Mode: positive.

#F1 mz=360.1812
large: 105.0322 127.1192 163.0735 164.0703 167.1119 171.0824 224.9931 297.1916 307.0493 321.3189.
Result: Ion formula probably C20H26NO5+. A better scan would help confirm this. Some main peaks are unassigned, so the spectrum may be mixed. It comes off at 1.7 min.

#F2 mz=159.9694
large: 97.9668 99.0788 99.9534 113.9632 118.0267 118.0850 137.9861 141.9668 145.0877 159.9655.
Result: Mass differences fit CH2O2 to 113.9632. Formula: undetermined. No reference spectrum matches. It comes off at 1.8 min.

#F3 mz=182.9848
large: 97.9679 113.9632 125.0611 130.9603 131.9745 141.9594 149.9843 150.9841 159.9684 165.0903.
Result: Likely inorganic or metal-containing ion. It comes off at 1.8 min.

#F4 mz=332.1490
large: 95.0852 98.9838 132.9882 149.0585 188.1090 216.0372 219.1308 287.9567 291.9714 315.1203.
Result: Ion formula probably C18H22NO5+. Some main peaks are unassigned, so the spectrum may be mixed. It comes off at 1.8 min.

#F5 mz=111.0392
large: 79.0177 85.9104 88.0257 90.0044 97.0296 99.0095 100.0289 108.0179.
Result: Formula: undetermined. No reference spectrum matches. It comes off at 1.8 min.

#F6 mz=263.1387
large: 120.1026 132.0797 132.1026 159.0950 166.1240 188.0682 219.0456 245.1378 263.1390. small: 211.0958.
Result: Fragments with one fitting formula: 166.1240 C10H16NO+, 120.1026 C5H14NO2+. Formula: undetermined. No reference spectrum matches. It comes off at 1.9 min.

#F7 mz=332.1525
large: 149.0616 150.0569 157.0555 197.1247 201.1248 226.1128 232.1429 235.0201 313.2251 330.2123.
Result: Ion formula probably C18H22NO5+. A better scan would help confirm this. Some main peaks are unassigned, so the spectrum may be mixed. It comes off at 2.0 min.

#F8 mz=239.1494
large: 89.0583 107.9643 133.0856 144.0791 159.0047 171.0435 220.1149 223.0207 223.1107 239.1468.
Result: Ion formula C10H23O6+; adduct and structure open. A better scan would help confirm this. It comes off at 2.0 min.

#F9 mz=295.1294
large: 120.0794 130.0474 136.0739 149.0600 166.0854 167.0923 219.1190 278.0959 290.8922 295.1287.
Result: Tentatively Glutamylphenylalanine, NC(CCC(=O)NC(Cc1ccccc1)C(=O)O)C(=O)O (C14H18N2O5, [M+H]+). Likely class: Carboxylic acids and derivatives. It comes off at 2.0 min.
Assigned peaks: 295.1287 = C14H19N2O5+ (precursor); 167.0923 = C6H15O5+ (C8H4N2 lost); 166.0854 = C9H12NO2+ (C5H7NO3 lost); 149.0600 = C9H9O2+ (C5H10N2O3 lost); 120.0794 = C8H10N+ (C6H9NO5 lost)
Structure candidates for C14H18N2O5 [M+H]+, most likely first: Glutamylphenylalanine, NC(CCC(=O)NC(Cc1ccccc1)C(=O)O)C(=O)O (0.62); not listed (0.38)

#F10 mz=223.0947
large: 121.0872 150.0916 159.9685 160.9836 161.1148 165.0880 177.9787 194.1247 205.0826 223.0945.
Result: Ion formula probably C10H16NaO4+. Another ion of the same compound would help confirm this. It comes off at 2.1 min.

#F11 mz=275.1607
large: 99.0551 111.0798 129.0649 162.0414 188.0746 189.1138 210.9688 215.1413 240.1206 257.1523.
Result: Ion formula probably C12H23N2O5+. A better scan would help confirm this. It comes off at 2.1 min.

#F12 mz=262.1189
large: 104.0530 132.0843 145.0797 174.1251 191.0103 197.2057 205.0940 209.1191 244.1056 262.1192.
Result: Ion formula probably C13H16N3O3+. Some main peaks are unassigned, so the spectrum may be mixed. It comes off at 2.1 min.

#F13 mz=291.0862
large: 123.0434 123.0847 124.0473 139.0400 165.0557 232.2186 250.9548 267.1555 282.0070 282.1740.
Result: Likely formula C15H14O6 ([M+H]+, ion C15H15O6+). Some main peaks are unassigned, so the spectrum may be mixed. It comes off at 2.1 min.

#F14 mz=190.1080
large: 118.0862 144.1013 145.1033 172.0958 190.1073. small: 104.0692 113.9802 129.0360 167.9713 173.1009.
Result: Ion formula C8H16NO4+; adduct and structure open. A better scan would help confirm this. It comes off at 2.1 min.
Assigned peaks: 190.1073 = C8H16NO4+ (precursor); 172.0958 = C8H14NO3+ (H2O lost); 144.1013 = C7H14NO2+ (CH2O2 lost); 118.0862 = C5H12NO2+ (C3H4O2 lost); 104.0692 = C4H10NO2+ (C4H6O2 lost)

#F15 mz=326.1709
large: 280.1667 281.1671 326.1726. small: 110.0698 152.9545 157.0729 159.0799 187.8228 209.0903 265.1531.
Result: Likely formula C15H23N3O5 ([M+H]+, ion C15H24N3O5+). A better scan would help confirm this. It comes off at 2.2 min.
Assigned peaks: 326.1726 = C15H24N3O5+ (precursor); 280.1667 = C14H22N3O3+ (CH2O2 lost); 265.1531 = C14H21N2O3+ (CH3NO2 lost); 209.0903 = C10H13N2O3+ (C5H11NO2 lost); 159.0799 = C11H11O+ (C4H13N3O4 lost); 110.0698 = C5H8N3+
Structure candidates for C15H23N3O5 [M+H]+, most likely first: O=C(O)CCCCCCCC(=O)NC(Cc1cnc[nH]1)C(=O)O (in silico) (0.14); not listed (0.86)

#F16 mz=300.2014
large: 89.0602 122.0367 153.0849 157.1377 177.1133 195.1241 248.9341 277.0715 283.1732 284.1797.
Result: Ion formula C12H30NO7+; adduct and structure open. A better scan would help confirm this. Some main peaks are unassigned, so the spectrum may be mixed. It comes off at 2.2 min.

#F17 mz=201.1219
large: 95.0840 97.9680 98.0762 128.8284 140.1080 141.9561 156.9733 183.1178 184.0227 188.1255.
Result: Ion formula C9H17N2O3+; adduct and structure open. A better scan would help confirm this. Some main peaks are unassigned, so the spectrum may be mixed. It comes off at 2.2 min.

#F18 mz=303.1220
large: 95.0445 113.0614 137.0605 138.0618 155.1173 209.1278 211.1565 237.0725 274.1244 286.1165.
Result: Ion formula probably C17H19O5+. A better scan would help confirm this. Some main peaks are unassigned, so the spectrum may be mixed. It comes off at 2.3 min.

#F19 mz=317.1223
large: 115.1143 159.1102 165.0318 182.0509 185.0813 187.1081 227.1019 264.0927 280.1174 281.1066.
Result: Mass differences fit C5H8O4 to 185.0813. Formula: undetermined. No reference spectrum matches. It comes off at 2.3 min.

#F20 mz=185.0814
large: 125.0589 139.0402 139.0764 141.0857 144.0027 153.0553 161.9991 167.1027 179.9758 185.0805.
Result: Ion formula probably C9H13O4+. It comes off at 2.3 min.

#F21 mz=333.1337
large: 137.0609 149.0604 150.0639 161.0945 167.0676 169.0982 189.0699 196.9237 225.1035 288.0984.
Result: Ion formula probably C18H21O6+. Some main peaks are unassigned, so the spectrum may be mixed. It comes off at 2.3 min.

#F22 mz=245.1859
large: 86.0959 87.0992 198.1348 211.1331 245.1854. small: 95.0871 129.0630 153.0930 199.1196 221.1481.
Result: Ion formula probably C12H25N2O3+. It comes off at 2.3 min.

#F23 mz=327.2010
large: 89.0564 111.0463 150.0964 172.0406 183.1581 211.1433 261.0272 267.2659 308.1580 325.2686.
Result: Ion formula probably C14H31O8+. Some main peaks are unassigned, so the spectrum may be mixed. It comes off at 2.4 min.

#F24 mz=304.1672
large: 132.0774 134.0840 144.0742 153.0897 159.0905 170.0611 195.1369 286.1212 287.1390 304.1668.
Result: Ion formula probably C16H22N3O3+. A better scan would help confirm this. It comes off at 2.4 min.

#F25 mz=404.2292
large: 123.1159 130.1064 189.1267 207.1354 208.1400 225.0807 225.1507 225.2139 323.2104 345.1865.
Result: Ion formula probably C19H34NO8+. A better scan would help confirm this. It comes off at 2.4 min.

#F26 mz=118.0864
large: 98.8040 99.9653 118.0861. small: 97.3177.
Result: Ion formula C5H12NO2+; adduct and structure open. A better scan would help confirm this. It comes off at 2.4 min.

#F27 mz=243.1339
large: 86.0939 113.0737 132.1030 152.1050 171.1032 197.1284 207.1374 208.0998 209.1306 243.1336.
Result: Likely formula C11H18N2O4 ([M+H]+, ion C11H19N2O4+). It comes off at 2.5 min.

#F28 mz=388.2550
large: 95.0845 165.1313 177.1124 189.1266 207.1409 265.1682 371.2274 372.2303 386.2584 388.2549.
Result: [M+NH4]+ of C16H34O9, probably Octaethylene glycol, OCCOCCOCCOCCOCCOCCOCCOCCO. A better scan would help confirm this. It comes off at 2.5 min.
Assigned peaks: 388.2549 = C16H38NO9+ (precursor); 371.2274 = C16H35O9+ (NH3 lost); 189.1266 = C13H17O+ (C3H21NO8 lost); 177.1124 = C8H17O4+; 95.0845 = C7H11+
Structure candidates for C16H34O9 [M+NH4]+, most likely first: Octaethylene glycol, OCCOCCOCCOCCOCCOCCOCCOCCO (0.78); not listed (0.22)

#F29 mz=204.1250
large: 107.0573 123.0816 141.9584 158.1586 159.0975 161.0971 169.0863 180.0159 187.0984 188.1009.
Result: Ion formula C9H18NO4+; adduct and structure open. A better scan would help confirm this. It comes off at 2.5 min.

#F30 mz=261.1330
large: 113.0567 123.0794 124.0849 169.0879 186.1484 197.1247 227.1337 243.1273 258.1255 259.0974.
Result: Formula: undetermined. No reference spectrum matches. It comes off at 2.5 min.

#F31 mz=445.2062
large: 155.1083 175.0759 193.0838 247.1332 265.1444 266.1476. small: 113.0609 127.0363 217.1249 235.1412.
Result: Tentatively dihydrophaseic acid 4-O-glucoside, CC(C=CC1(O)C2(C)COC1(C)CC(OC1OC(CO)C(O)C(O)C1O)C2)=CC(=O)O or a related isomer (C21H32O10, [M+H]+). It comes off at 2.6 min.
Assigned peaks: 265.1444 = C15H21O4+ (C6H12O6 lost); 247.1332 = C15H19O3+ (C6H14O7 lost); 175.0759 = C11H11O2+; 113.0609 = C6H9O2+
Structure candidates for C21H32O10 [M+H]+, most likely first: dihydrophaseic acid 4-O-glucoside, CC(C=CC1(O)C2(C)COC1(C)CC(OC1OC(CO)C(O)C(O)C1O)C2)=CC(=O)O (0.63); not listed (0.37)

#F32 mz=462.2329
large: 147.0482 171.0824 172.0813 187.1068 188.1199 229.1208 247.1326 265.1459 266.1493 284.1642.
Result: Ion formula C21H36NO10+; adduct and structure open. A better scan would help confirm this. It comes off at 2.6 min.
Assigned peaks: 284.1642 = C18H22NO2+ (C3H14O8 lost); 247.1326 = C15H19O3+; 229.1208 = C15H17O2+

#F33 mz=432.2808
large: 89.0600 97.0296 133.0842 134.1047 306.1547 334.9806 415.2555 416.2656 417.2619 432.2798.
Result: Ion formula probably C18H42NO10+. Another ion of the same compound would help confirm this. It comes off at 2.6 min.
Assigned peaks: 432.2798 = C18H42NO10+ (precursor); 415.2555 = C18H39O10+ (NH3 lost); 97.0296 = C5H5O2+; 89.0600 = C4H9O2+

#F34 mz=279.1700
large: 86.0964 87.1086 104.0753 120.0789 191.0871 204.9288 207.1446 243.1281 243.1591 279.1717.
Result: Ion formula probably C15H23N2O3+. Some main peaks are unassigned, so the spectrum may be mixed. It comes off at 2.6 min.

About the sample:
Species: Homo sapiens
Instrument: maXis
Study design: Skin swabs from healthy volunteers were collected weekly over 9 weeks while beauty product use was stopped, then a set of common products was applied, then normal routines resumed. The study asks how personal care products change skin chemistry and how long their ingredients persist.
Run details: method: C18 positive ESI, maXis Q-TOF; treatment: personal products resumed; clinical group: healthy; time: week 9; material: skin swab, Face
Project: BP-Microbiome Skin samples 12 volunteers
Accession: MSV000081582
